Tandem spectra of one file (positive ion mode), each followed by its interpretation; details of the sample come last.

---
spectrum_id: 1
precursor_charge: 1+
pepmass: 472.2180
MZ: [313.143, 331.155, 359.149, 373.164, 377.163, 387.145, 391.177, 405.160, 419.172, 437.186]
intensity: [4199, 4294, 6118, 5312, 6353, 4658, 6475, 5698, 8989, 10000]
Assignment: Ion formula C22H34NO10+; adduct and structure open. Elutes at 356 s.

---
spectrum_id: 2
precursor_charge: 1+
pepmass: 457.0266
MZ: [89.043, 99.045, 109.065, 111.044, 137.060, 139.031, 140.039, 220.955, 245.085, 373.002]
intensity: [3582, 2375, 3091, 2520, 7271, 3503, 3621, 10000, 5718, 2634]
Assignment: Small ions: 111.044 C6H7O2+, 109.065 C7H9O+, 99.045 C5H7O2+. Elutes at 356 s.

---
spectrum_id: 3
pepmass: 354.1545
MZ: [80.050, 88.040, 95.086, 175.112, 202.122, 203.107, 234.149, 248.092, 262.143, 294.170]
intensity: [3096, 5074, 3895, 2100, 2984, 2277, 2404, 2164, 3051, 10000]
ann: ["C5H6N+", "C3H6NO2+", "C7H11+", "C12H15O+", "C13H16NO+", "C13H15O2+", "C14H20NO2+", "C13H14NO4+", null, null]
Assignment: Ion formula C17H24NO7+; adduct and structure open. Elutes at 343 s.

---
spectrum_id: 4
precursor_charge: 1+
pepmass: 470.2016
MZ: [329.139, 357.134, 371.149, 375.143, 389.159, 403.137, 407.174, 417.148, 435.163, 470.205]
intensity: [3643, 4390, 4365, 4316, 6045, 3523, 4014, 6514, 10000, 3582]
ann: ["C19H21O5+", "C20H21O6+", "C21H23O6+ (loss of CH9NO4)", null, null, null, null, null, null, "C22H32NO10+ (precursor)"]
Assignment: Likely formula C22H28O10 ([M+NH4]+, ion C22H32NO10+). Elutes at 337 s.

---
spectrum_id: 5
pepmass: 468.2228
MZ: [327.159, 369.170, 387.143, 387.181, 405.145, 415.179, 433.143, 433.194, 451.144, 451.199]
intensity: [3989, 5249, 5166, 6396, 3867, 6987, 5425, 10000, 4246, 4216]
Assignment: Likely formula C23H30O9 ([M+NH4]+, ion C23H34NO9+). Elutes at 353 s.

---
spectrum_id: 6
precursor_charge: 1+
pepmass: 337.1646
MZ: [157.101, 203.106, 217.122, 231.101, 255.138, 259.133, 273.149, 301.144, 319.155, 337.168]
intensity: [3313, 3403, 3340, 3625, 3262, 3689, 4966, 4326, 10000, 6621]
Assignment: Neutral losses: H2O to 319.155, 2 H2O to 301.144, CH2O2 + H2O to 273.149. Elutes at 336 s.

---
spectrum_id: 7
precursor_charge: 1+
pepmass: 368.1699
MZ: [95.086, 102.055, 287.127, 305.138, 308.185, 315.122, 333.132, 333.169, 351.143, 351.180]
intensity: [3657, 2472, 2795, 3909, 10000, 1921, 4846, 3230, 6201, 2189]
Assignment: Ion formula C18H26NO7+; adduct and structure open. A better scan would help confirm this. Elutes at 344 s.

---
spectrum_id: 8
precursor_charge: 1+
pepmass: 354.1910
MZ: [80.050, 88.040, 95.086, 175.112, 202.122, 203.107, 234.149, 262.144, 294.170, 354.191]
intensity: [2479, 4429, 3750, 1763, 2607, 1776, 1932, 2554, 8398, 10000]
ann: ["C5H6N+", "C3H6NO2+", "C7H11+", "C12H15O+", "C13H16NO+", "C13H15O2+", "C14H20NO2+", null, null, "C18H28NO6+ (precursor)"]
Assignment: Likely formula C18H27NO6 ([M+H]+, ion C18H28NO6+). Elutes at 337 s.
Possible structures for C18H27NO6 [M+H]+ (probability): COC(=O)CC1C(C(C)=CC=CC(C)C(=O)OC)CNC1C(=O)OC (in silico) (0.14); other (0.86)

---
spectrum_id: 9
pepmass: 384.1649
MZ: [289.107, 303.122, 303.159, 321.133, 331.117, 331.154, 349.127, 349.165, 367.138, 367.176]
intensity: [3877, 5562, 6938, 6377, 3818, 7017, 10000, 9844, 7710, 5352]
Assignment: Ion formula C18H26NO8+; adduct and structure open. This ion alone may not settle the call. Elutes at 338 s.

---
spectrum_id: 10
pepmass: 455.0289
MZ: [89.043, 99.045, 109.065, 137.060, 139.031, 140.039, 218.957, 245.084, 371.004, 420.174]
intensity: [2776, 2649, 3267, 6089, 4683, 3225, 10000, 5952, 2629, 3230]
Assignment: Small ions: 109.065 C7H9O+, 99.045 C5H7O2+. Elutes at 356 s.

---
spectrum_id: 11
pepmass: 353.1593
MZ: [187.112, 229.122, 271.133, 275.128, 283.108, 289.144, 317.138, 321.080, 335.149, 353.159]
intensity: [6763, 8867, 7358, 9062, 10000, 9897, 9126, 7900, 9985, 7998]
ann: ["C13H15O+", "C15H17O2+", "C17H19O3+ (loss of CH6O4)", "C16H19O4+ (loss of C2H6O3)", null, "C17H21O4+ (loss of CH2O2 + H2O)", "C18H21O5+ (loss of 2 H2O)", null, "C18H23O6+ (loss of H2O)", "C18H25O7+ (precursor)"]
Assignment: Likely formula C18H24O7 ([M+H]+, ion C18H25O7+). Elutes at 345 s.

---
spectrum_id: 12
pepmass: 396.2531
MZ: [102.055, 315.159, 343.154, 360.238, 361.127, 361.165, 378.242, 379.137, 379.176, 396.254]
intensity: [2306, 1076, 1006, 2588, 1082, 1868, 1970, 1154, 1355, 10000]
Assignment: Best ion formula, uncertain: C25H34NO3+. Elutes at 341 s.

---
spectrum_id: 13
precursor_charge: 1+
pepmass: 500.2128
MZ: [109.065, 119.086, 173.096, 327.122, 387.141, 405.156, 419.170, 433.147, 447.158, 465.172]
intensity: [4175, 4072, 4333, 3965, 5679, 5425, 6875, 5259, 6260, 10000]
ann: ["C7H9O+", "C9H11+", "C12H13O+", null, null, "C21H25O8+ (loss of C2H9NO3)", null, null, null, null]
Assignment: Ion formula C23H34NO11+; adduct and structure open. Elutes at 348 s.

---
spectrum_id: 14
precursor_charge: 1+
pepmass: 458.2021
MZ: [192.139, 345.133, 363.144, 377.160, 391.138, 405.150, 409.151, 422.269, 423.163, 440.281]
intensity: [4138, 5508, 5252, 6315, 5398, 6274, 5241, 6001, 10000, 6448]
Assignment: Ion formula C21H32NO10+; adduct and structure open. Elutes at 350 s.

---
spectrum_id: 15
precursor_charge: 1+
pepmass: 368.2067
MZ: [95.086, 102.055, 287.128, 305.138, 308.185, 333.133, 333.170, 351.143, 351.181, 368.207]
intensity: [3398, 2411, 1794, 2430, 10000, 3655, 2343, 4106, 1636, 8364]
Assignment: Likely formula C19H29NO6 ([M+H]+, ion C19H30NO6+). Elutes at 343 s.

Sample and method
Source given for the study: environmental samples
MS platform: Q Exactive
Preparation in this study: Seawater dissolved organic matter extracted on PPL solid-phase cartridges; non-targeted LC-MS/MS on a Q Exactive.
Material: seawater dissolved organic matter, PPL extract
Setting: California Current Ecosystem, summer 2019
Extract: PPL solid-phase extraction
Study: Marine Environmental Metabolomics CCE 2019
